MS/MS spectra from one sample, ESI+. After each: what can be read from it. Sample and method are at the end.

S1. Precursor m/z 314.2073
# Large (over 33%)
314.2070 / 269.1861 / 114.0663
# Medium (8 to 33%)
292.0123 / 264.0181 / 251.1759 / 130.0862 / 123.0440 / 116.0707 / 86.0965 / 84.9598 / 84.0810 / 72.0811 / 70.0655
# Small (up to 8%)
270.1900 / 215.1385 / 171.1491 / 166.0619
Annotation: Likely formula C15H27N3O4 ([M+H]+, ion C15H28N3O4+). Observed at 1.2 min.
Possible structures for C15H27N3O4 [M+H]+ (probability): Val-Val-Pro, CC(C)C(N)C(=O)NC(C(=O)N1CCCC1C(=O)O)C(C)C: 46% | other: 54%
Assigned peaks: 70.0655 = C4H8N+ | 72.0811 = C4H10N+ | 84.0810 = C5H10N+ | 86.0965 = C5H12N+ | 114.0663 = C4H8N3O+ | 123.0440 = C7H7O2+ | 130.0862 = C6H12NO2+ | 166.0619 = C7H8N3O2+ | 171.1491 = C9H19N2O+ | 215.1385 = C10H19N2O3+ (C5H9NO lost) | 251.1759 = C14H23N2O2+ (CH5NO2 lost) | 269.1861 = C14H25N2O3+ (CH3NO lost) | 314.2070 = precursor

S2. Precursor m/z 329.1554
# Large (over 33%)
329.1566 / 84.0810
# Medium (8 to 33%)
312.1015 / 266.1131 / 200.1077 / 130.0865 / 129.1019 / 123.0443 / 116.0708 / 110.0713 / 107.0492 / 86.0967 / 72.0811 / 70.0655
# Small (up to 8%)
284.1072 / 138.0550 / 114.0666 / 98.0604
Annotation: Best ion formula, uncertain: C12H21N6O5+. This spectrum alone may not be enough to confirm it. Observed at 1.2 min.
Assigned peaks: 70.0655 = C4H8N+ | 72.0811 = C4H10N+ | 84.0810 = C5H10N+ | 86.0967 = C5H12N+ | 98.0604 = C5H8NO+ | 107.0492 = C7H7O+ | 110.0713 = C5H8N3+ | 114.0666 = C4H8N3O+ | 116.0708 = C5H10NO2+ | 123.0443 = C7H7O2+ | 129.1019 = C6H13N2O+ | 130.0865 = C6H12NO2+ | 138.0550 = C7H8NO2+ | 329.1566 = precursor

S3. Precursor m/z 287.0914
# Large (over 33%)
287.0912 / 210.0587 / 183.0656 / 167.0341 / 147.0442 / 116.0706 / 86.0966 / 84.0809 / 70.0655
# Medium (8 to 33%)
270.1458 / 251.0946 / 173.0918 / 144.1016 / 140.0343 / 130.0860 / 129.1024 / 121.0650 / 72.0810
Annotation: Small ions: 173.0918 C7H13N2O3+, 140.0343 C6H6NO3+, 116.0706 C5H10NO2+, 86.0966 C5H12N+, 84.0809 C5H10N+, 72.0810 C4H10N+, 70.0655 C4H8N+. Observed at 1.3 min.

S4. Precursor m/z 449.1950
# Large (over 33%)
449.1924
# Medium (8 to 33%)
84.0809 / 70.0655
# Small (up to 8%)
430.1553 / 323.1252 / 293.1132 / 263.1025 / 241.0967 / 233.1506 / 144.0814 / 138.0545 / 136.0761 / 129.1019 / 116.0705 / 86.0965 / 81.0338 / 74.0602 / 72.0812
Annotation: Small ions: 144.0814 C10H10N+, 136.0761 C8H10NO+, 116.0705 C5H10NO2+, 86.0965 C5H12N+, 84.0809 C5H10N+, 81.0338 C5H5O+, 74.0602 C3H8NO+, 72.0812 C4H10N+, 70.0655 C4H8N+. Observed at 1.3 min.

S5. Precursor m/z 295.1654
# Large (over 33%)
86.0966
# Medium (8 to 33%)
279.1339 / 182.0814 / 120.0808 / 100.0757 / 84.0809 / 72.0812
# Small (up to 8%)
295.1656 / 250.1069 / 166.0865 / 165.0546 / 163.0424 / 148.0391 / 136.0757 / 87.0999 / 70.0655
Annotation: Likely H-Leu-Tyr-OH, CC(C)CC(N)C(=O)NC(Cc1ccc(O)cc1)C(=O)O or a close isomer (C15H22N2O4, [M+H]+). Likely class: Carboxylic acids and derivatives. Observed at 1.3 min.
Possible structures for C15H22N2O4 [M+H]+ (probability): H-Leu-Tyr-OH, CC(C)CC(N)C(=O)NC(Cc1ccc(O)cc1)C(=O)O: 31% | Ile-Tyr, CCC(C)C(N)C(=O)NC(Cc1ccc(O)cc1)C(=O)O: 9% | other: 60%
Assigned peaks: 70.0655 = C4H8N+ | 72.0812 = C4H10N+ | 84.0809 = C5H10N+ | 86.0966 = C5H12N+ | 100.0757 = C5H10NO+ | 120.0808 = C8H10N+ | 136.0757 = C8H10NO+ | 148.0391 = C8H6NO2+ | 165.0546 = C9H9O3+ | 166.0865 = C9H12NO2+ | 182.0814 = C9H12NO3+ | 279.1339 = C14H19N2O4+ (CH4 lost) | 295.1656 = precursor

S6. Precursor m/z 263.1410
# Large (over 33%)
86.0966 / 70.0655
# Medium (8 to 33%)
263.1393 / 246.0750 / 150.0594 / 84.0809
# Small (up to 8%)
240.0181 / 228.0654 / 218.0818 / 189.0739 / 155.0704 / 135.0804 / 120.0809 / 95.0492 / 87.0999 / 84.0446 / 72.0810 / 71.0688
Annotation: Likely formula C14H18N2O3 ([M+H]+, ion C14H19N2O3+). Observed at 1.3 min.
Assigned peaks: 70.0655 = C4H8N+ | 72.0810 = C4H10N+ | 84.0446 = C4H6NO+ | 84.0809 = C5H10N+ | 86.0966 = C5H12N+ | 95.0492 = C6H7O+ | 120.0809 = C8H10N+ | 135.0804 = C9H11O+ | 155.0704 = C8H11O3+ | 218.0818 = C12H12NO3+ (C2H7N lost) | 263.1393 = precursor

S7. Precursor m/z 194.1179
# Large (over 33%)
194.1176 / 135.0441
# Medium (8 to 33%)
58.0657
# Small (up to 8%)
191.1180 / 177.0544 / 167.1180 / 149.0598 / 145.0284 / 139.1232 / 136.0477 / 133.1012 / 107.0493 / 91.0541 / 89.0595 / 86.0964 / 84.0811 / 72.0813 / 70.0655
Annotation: Likely formula C11H15NO2 ([M+H]+, ion C11H16NO2+). Observed at 1.4 min.
Assigned peaks: 58.0657 = C3H8N+ | 70.0655 = C4H8N+ | 72.0813 = C4H10N+ | 84.0811 = C5H10N+ | 86.0964 = C5H12N+ | 91.0541 = C7H7+ | 107.0493 = C7H7O+ (C4H9NO lost) | 135.0441 = C8H7O2+ (C3H9N lost) | 149.0598 = C9H9O2+ (C2H7N lost) | 194.1176 = precursor

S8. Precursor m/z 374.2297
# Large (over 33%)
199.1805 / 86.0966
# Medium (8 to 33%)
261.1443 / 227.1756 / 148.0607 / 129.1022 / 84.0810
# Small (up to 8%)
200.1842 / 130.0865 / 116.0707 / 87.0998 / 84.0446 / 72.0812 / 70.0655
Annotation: Tentatively Ile-Ile-Glu, CCC(C)C(N)C(=O)NC(C(=O)NC(CCC(=O)O)C(=O)O)C(C)CC or a related isomer (C17H31N3O6, [M+H]+). Observed at 1.5 min.
Possible structures for C17H31N3O6 [M+H]+ (probability): Ile-Ile-Glu, CCC(C)C(N)C(=O)NC(C(=O)NC(CCC(=O)O)C(=O)O)C(C)CC: 17% | Leu-Leu-Glu, CC(C)CC(N)C(=O)NC(CC(C)C)C(=O)NC(CCC(=O)O)C(=O)O: 10% | Ile-Leu-Glu, CCC(C)C(N)C(=O)NC(CC(C)C)C(=O)NC(CCC(=O)O)C(=O)O: 7% | Leu-Ile-Glu, CCC(C)C(NC(=O)C(N)CC(C)C)C(=O)NC(CCC(=O)O)C(=O)O: 5% | other: 61%
Assigned peaks: 70.0655 = C4H8N+ | 72.0812 = C4H10N+ | 84.0810 = C5H10N+ | 86.0966 = C5H12N+ | 116.0707 = C5H10NO2+ | 129.1022 = C6H13N2O+ | 130.0865 = C6H12NO2+ | 148.0607 = C5H10NO4+ | 199.1805 = C11H23N2O+ | 227.1756 = C12H23N2O2+ | 261.1443 = C11H21N2O5+

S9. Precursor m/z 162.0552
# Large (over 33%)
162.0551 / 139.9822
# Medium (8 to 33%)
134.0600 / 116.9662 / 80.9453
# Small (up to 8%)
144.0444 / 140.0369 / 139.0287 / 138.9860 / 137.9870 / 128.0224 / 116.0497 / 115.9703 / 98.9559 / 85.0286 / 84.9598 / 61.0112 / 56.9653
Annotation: Best ion formula, uncertain: C9H8NO2+. May be an in-source fragment. Much of the strong signal is not assigned to this ion. Observed at 1.5 min.

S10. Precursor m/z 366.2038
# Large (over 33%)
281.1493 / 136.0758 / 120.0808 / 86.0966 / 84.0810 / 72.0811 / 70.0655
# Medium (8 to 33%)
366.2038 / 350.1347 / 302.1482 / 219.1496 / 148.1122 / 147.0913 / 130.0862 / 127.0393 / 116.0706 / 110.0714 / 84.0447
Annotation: Best ion formula, uncertain: C18H28N3O5+. This scan alone may not settle the call. Observed at 1.5 min.
Assigned peaks: 70.0655 = C4H8N+ | 72.0811 = C4H10N+ | 84.0447 = C4H6NO+ | 84.0810 = C5H10N+ | 86.0966 = C5H12N+ | 110.0714 = C5H8N3+ | 116.0706 = C5H10NO2+ | 120.0808 = C8H10N+ | 127.0393 = C6H7O3+ | 130.0862 = C6H12NO2+ | 136.0758 = C8H10NO+ | 147.0913 = C9H11N2+ | 148.1122 = C10H14N+ | 219.1496 = C13H19N2O+ | 281.1493 = C14H21N2O4+ (C4H7NO lost) | 302.1482 = C16H20N3O3+ (C2H8O2 lost) | 366.2038 = precursor

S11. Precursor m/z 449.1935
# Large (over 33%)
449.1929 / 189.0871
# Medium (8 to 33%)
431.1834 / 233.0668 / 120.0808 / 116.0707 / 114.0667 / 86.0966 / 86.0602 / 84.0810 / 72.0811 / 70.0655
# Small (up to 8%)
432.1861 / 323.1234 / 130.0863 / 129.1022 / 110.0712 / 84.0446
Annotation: Precursor loses H2O to 431.1834. Small ions: 120.0808 C8H10N+, 116.0707 C5H10NO2+, 110.0712 C5H8N3+, 86.0966 C5H12N+, 86.0602 C4H8NO+, 84.0810 C5H10N+, 84.0446 C4H6NO+, 72.0811 C4H10N+, 70.0655 C4H8N+. Ranked ion formulas (unconfirmed): C23H25N6O4+ 0.26; C22H29N2O8+ 0.14. Observed at 1.6 min.

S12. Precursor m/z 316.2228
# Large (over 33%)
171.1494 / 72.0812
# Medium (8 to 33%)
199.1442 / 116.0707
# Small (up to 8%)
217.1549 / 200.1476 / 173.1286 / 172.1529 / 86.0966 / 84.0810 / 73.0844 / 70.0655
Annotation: Likely CC(C)C(N)C(=O)NC(C(=O)NC(C(=O)O)C(C)C)C(C)C or a close isomer (C15H29N3O4, [M+H]+). Observed at 1.6 min.
Possible structures for C15H29N3O4 [M+H]+ (probability): CC(C)C(N)C(=O)NC(C(=O)NC(C(=O)O)C(C)C)C(C)C: 71% | other: 29%
Assigned peaks: 72.0812 = C4H10N+ | 84.0810 = C5H10N+ | 86.0966 = C5H12N+ | 116.0707 = C5H10NO2+ | 171.1494 = C9H19N2O+ | 173.1286 = C8H17N2O2+ | 199.1442 = C10H19N2O2+ | 217.1549 = C10H21N2O3+ (C5H9NO lost)

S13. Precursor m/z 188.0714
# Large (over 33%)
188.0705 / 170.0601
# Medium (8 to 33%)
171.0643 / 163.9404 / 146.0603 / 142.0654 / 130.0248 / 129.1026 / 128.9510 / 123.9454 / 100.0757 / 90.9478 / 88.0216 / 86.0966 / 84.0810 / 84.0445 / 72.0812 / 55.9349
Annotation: Best ion formula, uncertain: C11H10NO2+. May be an in-source fragment. Observed at 1.7 min.

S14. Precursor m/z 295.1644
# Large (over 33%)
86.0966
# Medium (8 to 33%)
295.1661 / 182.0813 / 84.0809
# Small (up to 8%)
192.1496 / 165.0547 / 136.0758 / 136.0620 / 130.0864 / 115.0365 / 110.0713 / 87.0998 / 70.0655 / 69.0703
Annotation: Tentatively H-Leu-Tyr-OH, CC(C)CC(N)C(=O)NC(Cc1ccc(O)cc1)C(=O)O or a related isomer (C15H22N2O4, [M+H]+). This scan alone may not settle the call. Observed at 1.7 min.
Possible structures for C15H22N2O4 [M+H]+ (probability): 2-(6-aminohexanoylamino)-3-(4-hydroxyphenyl)propanoic acid, NCCCCCC(=O)NC(Cc1ccc(O)cc1)C(=O)O: 23% | H-Leu-Tyr-OH, CC(C)CC(N)C(=O)NC(Cc1ccc(O)cc1)C(=O)O: 14% | Ile-Tyr, CCC(C)C(N)C(=O)NC(Cc1ccc(O)cc1)C(=O)O: 7% | H-Tyr-Ile-OH, CCC(C)C(NC(=O)C(N)Cc1ccc(O)cc1)C(=O)O: 3% | other: 53%
Assigned peaks: 70.0655 = C4H8N+ | 84.0809 = C5H10N+ | 86.0966 = C5H12N+ | 130.0864 = C6H12NO2+ | 136.0758 = C8H10NO+ | 165.0547 = C9H9O3+ | 182.0813 = C9H12NO3+ | 295.1661 = precursor

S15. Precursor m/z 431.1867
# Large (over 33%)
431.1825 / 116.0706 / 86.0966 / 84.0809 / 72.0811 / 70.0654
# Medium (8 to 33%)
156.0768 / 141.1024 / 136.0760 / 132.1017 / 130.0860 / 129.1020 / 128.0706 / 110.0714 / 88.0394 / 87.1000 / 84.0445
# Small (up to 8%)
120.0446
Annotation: Small ions: 136.0760 C8H10NO+, 116.0706 C5H10NO2+, 88.0394 C3H6NO2+, 86.0966 C5H12N+, 84.0809 C5H10N+, 84.0445 C4H6NO+, 72.0811 C4H10N+, 70.0654 C4H8N+. Observed at 1.8 min.

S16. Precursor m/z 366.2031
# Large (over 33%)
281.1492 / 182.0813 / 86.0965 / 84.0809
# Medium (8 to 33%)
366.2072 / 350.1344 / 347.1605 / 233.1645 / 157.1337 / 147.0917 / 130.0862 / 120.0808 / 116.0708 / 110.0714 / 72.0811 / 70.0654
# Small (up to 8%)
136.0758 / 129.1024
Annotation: Likely formula C18H27N3O5 ([M+H]+, ion C18H28N3O5+). Observed at 1.8 min.
Assigned peaks: 70.0654 = C4H8N+ | 72.0811 = C4H10N+ | 84.0809 = C5H10N+ | 86.0965 = C5H12N+ | 110.0714 = C5H8N3+ | 116.0708 = C5H10NO2+ | 120.0808 = C8H10N+ | 129.1024 = C6H13N2O+ | 130.0862 = C6H12NO2+ | 136.0758 = C8H10NO+ | 147.0917 = C9H11N2+ | 157.1337 = C8H17N2O+ | 182.0813 = C9H12NO3+ | 233.1645 = C14H21N2O+ | 281.1492 = C14H21N2O4+ (C4H7NO lost)

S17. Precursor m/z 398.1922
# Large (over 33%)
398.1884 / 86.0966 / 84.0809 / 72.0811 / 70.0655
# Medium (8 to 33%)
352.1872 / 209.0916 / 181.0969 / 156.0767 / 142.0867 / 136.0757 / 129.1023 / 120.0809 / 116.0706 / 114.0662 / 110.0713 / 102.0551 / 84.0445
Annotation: Precursor loses CH2O2 to 352.1872. Ranked ion formulas (unconfirmed): C18H28N3O7+ 0.74. Top candidate: [M+H]+ of C18H27N3O7. Under C18H28N3O7+: main product ions: 352.1872 C17H26N3O5+, 209.0916 C10H13N2O3+, 181.0969 C9H13N2O2+, 156.0767 C6H10N3O2+, 142.0867 C7H12NO2+, 136.0757 C8H10NO+, 129.1023 C6H13N2O+, 120.0809 C8H10N+, 116.0706 C5H10NO2+, 114.0662 C4H8N3O+, 110.0713 C5H8N3+, 102.0551 C4H8NO2+, 86.0966 C5H12N+, 84.0809 C5H10N+, 84.0445 C4H6NO+, 72.0811 C4H10N+, 70.0655 C4H8N+. Observed at 1.9 min.

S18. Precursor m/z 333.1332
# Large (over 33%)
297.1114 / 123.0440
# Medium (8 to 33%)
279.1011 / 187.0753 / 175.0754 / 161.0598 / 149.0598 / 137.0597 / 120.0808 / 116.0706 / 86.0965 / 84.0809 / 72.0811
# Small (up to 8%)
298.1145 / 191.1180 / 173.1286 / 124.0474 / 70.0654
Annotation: Precursor loses 2 H2O to 297.1114, C6H10O4 to 187.0753. Small ions: 120.0808 C8H10N+, 116.0706 C5H10NO2+, 86.0965 C5H12N+, 84.0809 C5H10N+, 72.0811 C4H10N+, 70.0654 C4H8N+. Ranked ion formulas (unconfirmed): C10H27N2O6P2+ 0.17. Observed at 2.0 min.

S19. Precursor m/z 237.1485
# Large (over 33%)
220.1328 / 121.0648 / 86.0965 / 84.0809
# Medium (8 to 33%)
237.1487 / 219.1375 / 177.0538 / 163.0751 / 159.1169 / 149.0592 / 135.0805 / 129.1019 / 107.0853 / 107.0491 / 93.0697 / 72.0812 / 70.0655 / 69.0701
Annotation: Precursor loses H2O to 219.1375. Small ions: 159.1169 C12H15+, 107.0853 C8H11+, 93.0697 C7H9+, 86.0965 C5H12N+, 84.0809 C5H10N+, 72.0812 C4H10N+, 70.0655 C4H8N+, 69.0701 C5H9+. Observed at 2.1 min.

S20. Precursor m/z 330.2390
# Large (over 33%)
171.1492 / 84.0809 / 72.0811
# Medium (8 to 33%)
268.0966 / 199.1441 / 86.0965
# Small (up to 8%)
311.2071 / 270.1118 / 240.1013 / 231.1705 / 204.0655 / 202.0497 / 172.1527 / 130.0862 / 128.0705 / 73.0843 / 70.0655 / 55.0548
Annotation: Likely formula C16H31N3O4 ([M+H]+, ion C16H32N3O4+). Observed at 2.1 min.
Possible structures for C16H31N3O4 [M+H]+ (probability): Val-Val-Leu, CC(C)CC(NC(=O)C(NC(=O)C(N)C(C)C)C(C)C)C(=O)O: 29% | Val-Val-Ile, CCC(C)C(NC(=O)C(NC(=O)C(N)C(C)C)C(C)C)C(=O)O: 18% | other: 53%
Assigned peaks: 70.0655 = C4H8N+ | 72.0811 = C4H10N+ | 84.0809 = C5H10N+ | 86.0965 = C5H12N+ | 128.0705 = C6H10NO2+ | 130.0862 = C6H12NO2+ | 171.1492 = C9H19N2O+ | 199.1441 = C10H19N2O2+ | 231.1705 = C11H23N2O3+ (C5H9NO lost)

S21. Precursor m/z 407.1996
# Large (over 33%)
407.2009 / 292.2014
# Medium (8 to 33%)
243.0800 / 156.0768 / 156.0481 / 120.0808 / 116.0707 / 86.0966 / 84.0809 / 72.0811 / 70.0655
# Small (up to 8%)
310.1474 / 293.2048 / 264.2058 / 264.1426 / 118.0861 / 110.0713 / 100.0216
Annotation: Small ions: 120.0808 C8H10N+, 118.0861 C5H12NO2+, 116.0707 C5H10NO2+, 86.0966 C5H12N+, 84.0809 C5H10N+, 72.0811 C4H10N+, 70.0655 C4H8N+. Observed at 2.3 min.

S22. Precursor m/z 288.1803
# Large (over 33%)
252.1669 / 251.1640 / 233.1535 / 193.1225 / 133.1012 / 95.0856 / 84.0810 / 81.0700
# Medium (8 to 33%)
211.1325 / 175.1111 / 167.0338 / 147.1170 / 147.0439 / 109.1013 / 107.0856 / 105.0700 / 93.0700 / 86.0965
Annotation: Best ion formula, uncertain: C14H26NO5+. Observed at 2.3 min.
Assigned peaks: 81.0700 = C6H9+ | 93.0700 = C7H9+ | 95.0856 = C7H11+ | 105.0700 = C8H9+ | 107.0856 = C8H11+ | 109.1013 = C8H13+ | 147.0439 = C9H7O2+ | 147.1170 = C11H15+ | 175.1111 = C12H15O+ | 193.1225 = C12H17O2+ (C2H9NO3 lost) | 211.1325 = C12H19O3+ (C2H7NO2 lost)

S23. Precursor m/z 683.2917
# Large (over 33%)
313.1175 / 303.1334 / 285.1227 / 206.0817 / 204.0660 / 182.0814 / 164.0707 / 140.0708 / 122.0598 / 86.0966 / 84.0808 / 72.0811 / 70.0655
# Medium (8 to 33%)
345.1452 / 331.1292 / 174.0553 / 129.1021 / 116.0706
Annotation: Small ions: 116.0706 C5H10NO2+, 86.0966 C5H12N+, 84.0808 C5H10N+, 72.0811 C4H10N+, 70.0655 C4H8N+. Observed at 2.4 min.

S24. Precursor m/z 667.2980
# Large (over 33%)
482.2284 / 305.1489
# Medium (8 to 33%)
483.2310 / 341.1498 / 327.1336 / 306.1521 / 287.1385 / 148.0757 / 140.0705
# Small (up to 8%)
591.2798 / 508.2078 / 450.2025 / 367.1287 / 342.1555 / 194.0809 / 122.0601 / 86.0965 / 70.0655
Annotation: Likely formula C34H42N4O10 ([M+H]+, ion C34H43N4O10+). Observed at 2.6 min.
Possible structures for C34H42N4O10 [M+H]+ (probability): COC(=O)C1C(=O)c2c([nH]c(CC3NC(=O)C(C)=C3CCO)c2C)C1c1[nH]c(CC2NC(=O)C(C(O)CO)=C2C)c(C)c1CCC(=O)O (in silico): 7% | Cc1c(C=O)[nH]c(Cc2[nH]c3c(c2C)C(=O)C(C(=O)O)C3c2[nH]c(CC3NC(=O)C(C(O)CO)C3C)c(C)c2CCC(=O)O)c1CCO (in silico): 3% | other: 90%
Assigned peaks: 70.0655 = C4H8N+ | 86.0965 = C5H12N+ | 122.0601 = C7H8NO+ | 140.0705 = C7H10NO2+ | 148.0757 = C9H10NO+ | 194.0809 = C10H12NO3+ | 287.1385 = C16H19N2O3+ | 305.1489 = C16H21N2O4+ | 327.1336 = C18H19N2O4+ | 341.1498 = C19H21N2O4+ | 367.1287 = C20H19N2O5+ | 450.2025 = C25H28N3O5+ | 482.2284 = C26H32N3O6+ | 508.2078 = C27H30N3O7+ | 591.2798 = C32H39N4O7+ (C2H4O3 lost)

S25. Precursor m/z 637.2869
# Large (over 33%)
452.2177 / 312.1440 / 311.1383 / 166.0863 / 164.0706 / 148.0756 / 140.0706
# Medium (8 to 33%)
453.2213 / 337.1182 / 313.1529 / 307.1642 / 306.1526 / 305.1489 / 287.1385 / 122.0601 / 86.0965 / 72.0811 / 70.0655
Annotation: Best ion formula, uncertain: C33H41N4O9+. Observed at 2.6 min.
Assigned peaks: 70.0655 = C4H8N+ | 72.0811 = C4H10N+ | 86.0965 = C5H12N+ | 122.0601 = C7H8NO+ | 140.0706 = C7H10NO2+ | 148.0756 = C9H10NO+ | 164.0706 = C9H10NO2+ | 166.0863 = C9H12NO2+ | 287.1385 = C16H19N2O3+ | 305.1489 = C16H21N2O4+ | 307.1642 = C16H23N2O4+ | 311.1383 = C18H19N2O3+ | 337.1182 = C19H17N2O4+ | 452.2177 = C25H30N3O5+

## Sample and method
Source: Mus musculus
Acquired on: Q Exactive
Study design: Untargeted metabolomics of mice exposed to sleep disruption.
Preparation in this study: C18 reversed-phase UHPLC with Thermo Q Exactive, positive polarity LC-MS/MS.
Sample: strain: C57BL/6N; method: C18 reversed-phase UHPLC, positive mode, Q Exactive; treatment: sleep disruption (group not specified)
Title: ONR MouseStudy
Repository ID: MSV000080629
